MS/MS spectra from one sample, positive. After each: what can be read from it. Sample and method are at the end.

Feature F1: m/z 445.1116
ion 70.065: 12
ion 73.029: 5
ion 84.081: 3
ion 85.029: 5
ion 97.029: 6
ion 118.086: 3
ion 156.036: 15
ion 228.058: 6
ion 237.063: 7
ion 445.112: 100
Low-mass fragments fit 118.086 C5H12NO2+, 97.029 C5H5O2+, 85.029 C4H5O2+, 84.081 C5H10N+, 73.029 C3H5O2+, 70.065 C4H8N+. Possible markers: 84.081 (lysine or pipecolate immonium), 70.065 (proline immonium). Elutes at 1.3 min.

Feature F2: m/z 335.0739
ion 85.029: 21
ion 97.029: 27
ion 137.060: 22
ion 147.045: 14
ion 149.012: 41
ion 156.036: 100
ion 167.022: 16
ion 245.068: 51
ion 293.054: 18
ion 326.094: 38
Low-mass fragments fit 97.029 C5H5O2+, 85.029 C4H5O2+. Elutes at 1.3 min.

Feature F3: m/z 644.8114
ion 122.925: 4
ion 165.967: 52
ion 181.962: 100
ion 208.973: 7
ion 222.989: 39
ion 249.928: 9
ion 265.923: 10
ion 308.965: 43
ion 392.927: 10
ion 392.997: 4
Reads as inorganic or metal-containing ion. Confidence 0.65. Elutes at 1.1 min.

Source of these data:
Source given for the study: Solanum lycopersicum
Mass spectrometer: Q Exactive
Preparation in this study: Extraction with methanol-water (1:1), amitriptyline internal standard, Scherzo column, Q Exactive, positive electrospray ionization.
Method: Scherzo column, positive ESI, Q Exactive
Extract: methanol-water (1:1)
Data set: Tomato Endophyte Positive Mode
